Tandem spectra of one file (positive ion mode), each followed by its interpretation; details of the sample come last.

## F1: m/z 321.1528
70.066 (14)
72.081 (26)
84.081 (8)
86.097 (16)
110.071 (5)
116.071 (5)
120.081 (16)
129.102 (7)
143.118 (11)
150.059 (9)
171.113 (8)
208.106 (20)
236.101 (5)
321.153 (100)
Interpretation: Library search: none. No formula scored well. By mass alone: 120.081 C8H10N+, 116.071 C5H10NO2+, 86.097 C5H12N+, 84.081 C5H10N+, 72.081 C4H10N+, 70.066 C4H8N+. Possible markers: 120.081 (phenylalanine immonium), 86.097 (leucine or isoleucine immonium), 84.081 (lysine or pipecolate immonium). RT = 1.3 min

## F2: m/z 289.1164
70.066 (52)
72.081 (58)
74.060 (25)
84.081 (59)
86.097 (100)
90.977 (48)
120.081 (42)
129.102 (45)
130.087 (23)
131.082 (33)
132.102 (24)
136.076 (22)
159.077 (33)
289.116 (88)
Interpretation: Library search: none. No formula scored well. By mass alone: 131.082 C5H11N2O2+, 120.081 C8H10N+, 86.097 C5H12N+, 84.081 C5H10N+, 74.060 C3H8NO+, 72.081 C4H10N+, 70.066 C4H8N+. Possible markers: 120.081 (phenylalanine immonium), 86.097 (leucine or isoleucine immonium), 84.081 (lysine or pipecolate immonium). RT = 1.4 min

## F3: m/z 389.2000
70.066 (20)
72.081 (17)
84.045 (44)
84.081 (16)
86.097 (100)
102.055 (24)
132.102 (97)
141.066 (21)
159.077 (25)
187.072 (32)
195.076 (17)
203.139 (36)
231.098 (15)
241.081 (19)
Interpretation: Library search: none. No formula scored well. By mass alone: 141.066 C6H9N2O2+, 102.055 C4H8NO2+, 86.097 C5H12N+, 84.081 C5H10N+, 84.045 C4H6NO+, 72.081 C4H10N+, 70.066 C4H8N+. Possible markers: 86.097 (leucine or isoleucine immonium), 84.081 (lysine or pipecolate immonium), 84.045 (glutamate or glutamine fragment). RT = 1.3 min

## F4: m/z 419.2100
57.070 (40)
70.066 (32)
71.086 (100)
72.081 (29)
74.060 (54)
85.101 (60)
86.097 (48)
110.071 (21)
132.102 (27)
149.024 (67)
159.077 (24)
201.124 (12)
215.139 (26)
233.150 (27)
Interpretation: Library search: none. No formula scored well. By mass alone: 86.097 C5H12N+, 85.101 C6H13+, 74.060 C3H8NO+, 72.081 C4H10N+, 71.086 C5H11+, 70.066 C4H8N+, 57.070 C4H9+. Possible markers: 86.097 (leucine or isoleucine immonium), 70.066 (proline immonium). RT = 1.3 min

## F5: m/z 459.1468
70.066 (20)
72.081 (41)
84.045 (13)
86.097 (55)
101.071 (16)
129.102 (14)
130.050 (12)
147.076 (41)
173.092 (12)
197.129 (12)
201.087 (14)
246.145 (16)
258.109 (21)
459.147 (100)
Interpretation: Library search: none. Candidate ion formulas, none certain: C15H27N2O14+ (score 0.13, explains 100%). By mass alone: 173.092 C7H13N2O3+, 147.076 C5H11N2O3+, 130.050 C5H8NO3+, 101.071 C4H9N2O+, 86.097 C5H12N+, 84.045 C4H6NO+, 72.081 C4H10N+, 70.066 C4H8N+. Possible markers: 86.097 (leucine or isoleucine immonium), 84.045 (glutamate or glutamine fragment), 70.066 (proline immonium). RT = 1.4 min

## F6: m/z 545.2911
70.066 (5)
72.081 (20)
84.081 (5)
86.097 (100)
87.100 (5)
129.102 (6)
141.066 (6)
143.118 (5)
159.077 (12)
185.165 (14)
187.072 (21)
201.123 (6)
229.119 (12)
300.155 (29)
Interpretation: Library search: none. No formula scored well. By mass alone: 86.097 C5H12N+, 84.081 C5H10N+, 72.081 C4H10N+, 70.066 C4H8N+. Possible markers: 86.097 (leucine or isoleucine immonium). RT = 1.4 min

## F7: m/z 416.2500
70.066 (33) C4H8N+
72.081 (50) C4H10N+
84.045 (9) C4H6NO+
84.081 (13) C5H10N+
86.097 (100) C5H12N+
110.072 (5) C5H8N3+
129.102 (16) C6H13N2O+
157.133 (12) C8H17N2O+
159.076 (5) C6H11N2O3+
173.128 (5) C8H17N2O2+
185.165 (10) C10H21N2O+
187.072 (16) C7H11N2O4+
215.140 (11) C10H19N2O3+
300.154 (17) C13H22N3O5+
Interpretation: Ion formula probably C18H34N5O6+. Confidence 0.66. RT = 1.4 min

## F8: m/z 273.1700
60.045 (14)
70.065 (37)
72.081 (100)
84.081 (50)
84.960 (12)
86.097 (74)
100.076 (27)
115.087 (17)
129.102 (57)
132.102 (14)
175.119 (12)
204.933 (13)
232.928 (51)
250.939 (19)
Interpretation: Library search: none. No formula scored well. By mass alone: 115.087 C5H11N2O+, 86.097 C5H12N+, 84.081 C5H10N+, 72.081 C4H10N+, 70.065 C4H8N+, 60.045 C2H6NO+. Possible markers: 86.097 (leucine or isoleucine immonium), 84.081 (lysine or pipecolate immonium), 70.065 (proline immonium). RT = 1.4 min

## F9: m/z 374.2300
70.066 (7) C4H8N+
72.081 (21) C4H10N+
84.045 (5) C4H6NO+
86.097 (100) C5H12N+
129.103 (8) C6H13N2O+
130.050 (5) C5H8NO3+
132.102 (7) C6H14NO2+
143.118 (8) C7H15N2O+
147.077 (9) C5H11N2O3+
148.060 (5) C5H10NO4+
159.077 (6) C6H11N2O3+
189.124 (6) C8H17N2O3+
199.181 (32) C11H23N2O+
227.176 (13) C12H23N2O2+
Interpretation: [M+H]+ of C17H31N3O6; a weak lead is Ile-Ile-Glu, CCC(C)C(N)C(=O)NC(C(=O)NC(CCC(=O)O)C(=O)O)C(C)CC or something close to it. Confidence 0.51. RT = 1.3 min.
Ranked candidates for C17H31N3O6 [M+H]+: Ile-Ile-Glu, CCC(C)C(N)C(=O)NC(C(=O)NC(CCC(=O)O)C(=O)O)C(C)CC: 16%; Leu-Leu-Glu, CC(C)CC(N)C(=O)NC(CC(C)C)C(=O)NC(CCC(=O)O)C(=O)O: 10%; Ile-Leu-Glu, CCC(C)C(N)C(=O)NC(CC(C)C)C(=O)NC(CCC(=O)O)C(=O)O: 7%; Leu-Ile-Glu, CCC(C)C(NC(=O)C(N)CC(C)C)C(=O)NC(CCC(=O)O)C(=O)O: 5%; other: 62%

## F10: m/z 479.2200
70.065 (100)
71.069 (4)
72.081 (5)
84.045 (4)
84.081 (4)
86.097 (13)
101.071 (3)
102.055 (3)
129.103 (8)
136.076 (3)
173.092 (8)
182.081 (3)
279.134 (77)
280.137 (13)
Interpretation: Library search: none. No formula scored well. By mass alone: 86.097 C5H12N+, 70.065 C4H8N+. Possible markers: 70.065 (proline immonium). RT = 1.3 min

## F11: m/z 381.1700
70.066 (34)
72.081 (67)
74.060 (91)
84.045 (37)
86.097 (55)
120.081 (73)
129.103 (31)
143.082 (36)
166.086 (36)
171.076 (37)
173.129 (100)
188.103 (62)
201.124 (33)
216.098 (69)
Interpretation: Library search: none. No formula scored well. By mass alone: 129.103 C6H13N2O+, 120.081 C8H10N+, 86.097 C5H12N+, 84.045 C4H6NO+, 74.060 C3H8NO+, 72.081 C4H10N+, 70.066 C4H8N+. Possible markers: 120.081 (phenylalanine immonium), 86.097 (leucine or isoleucine immonium), 84.045 (glutamate or glutamine fragment). RT = 1.3 min

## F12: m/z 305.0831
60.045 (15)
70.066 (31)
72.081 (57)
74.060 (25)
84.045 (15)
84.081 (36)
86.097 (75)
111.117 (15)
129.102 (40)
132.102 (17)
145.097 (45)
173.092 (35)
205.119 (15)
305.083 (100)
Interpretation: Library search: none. Candidate ion formulas, none certain: C10H18N4O3PS+ (score 0.11, explains 96%). By mass alone: 86.097 C5H12N+, 84.081 C5H10N+, 84.045 C4H6NO+, 74.060 C3H8NO+, 72.081 C4H10N+, 70.066 C4H8N+, 60.045 C2H6NO+. Possible markers: 86.097 (leucine or isoleucine immonium), 84.081 (lysine or pipecolate immonium), 84.045 (glutamate or glutamine fragment). RT = 1.3 min

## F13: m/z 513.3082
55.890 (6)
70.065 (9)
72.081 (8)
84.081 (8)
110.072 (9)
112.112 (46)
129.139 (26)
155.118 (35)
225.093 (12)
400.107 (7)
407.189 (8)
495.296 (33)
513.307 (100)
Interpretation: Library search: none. Candidate ion formulas, none certain: C28H41N4O5+ (score 0.20, explains 83%). Losses from the precursor: H2O to 495.296. By mass alone: 129.139 C7H17N2+, 112.112 C7H14N+, 84.081 C5H10N+, 72.081 C4H10N+, 70.065 C4H8N+. Possible markers: 84.081 (lysine or pipecolate immonium), 70.065 (proline immonium). RT = 1.3 min

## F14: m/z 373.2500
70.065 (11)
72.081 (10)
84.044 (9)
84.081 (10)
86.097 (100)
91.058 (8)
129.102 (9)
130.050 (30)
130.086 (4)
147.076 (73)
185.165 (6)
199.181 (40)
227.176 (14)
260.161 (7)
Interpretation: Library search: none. Candidate ion formulas, none certain: C22H33N2O3+ (score 0.11, explains 85%). By mass alone: 147.076 C5H11N2O3+, 130.050 C5H8NO3+, 86.097 C5H12N+, 84.081 C5H10N+, 84.044 C4H6NO+, 72.081 C4H10N+, 70.065 C4H8N+. Possible markers: 86.097 (leucine or isoleucine immonium). RT = 1.4 min

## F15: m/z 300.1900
61.011 (44)
70.065 (100) C4H8N+
72.081 (29) C4H10N+
75.027 (26)
84.081 (21) C5H10N+
86.097 (81) C5H12N+
97.029 (34) C5H5O2+
116.071 (62) C5H10NO2+
141.102 (39) C7H13N2O+
145.032 (41)
157.134 (29) C8H17N2O+
163.042 (59)
169.097 (30) C8H13N2O2+
229.155 (67) C11H21N2O3+ (C3H5NO lost)
Interpretation: C14H26N3O4+; most likely C14H25N3O4 as [M+H]+. No structure assigned. Confidence 0.74. RT = 1.4 min

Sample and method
Source: Rattus norvegicus
MS platform: Q Exactive
Study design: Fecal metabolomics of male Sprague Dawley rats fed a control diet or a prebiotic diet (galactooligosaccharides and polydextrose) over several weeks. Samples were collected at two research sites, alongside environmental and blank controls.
Material: feces
Dataset: ONR RatStudy
Tags: Sleep Deprivation
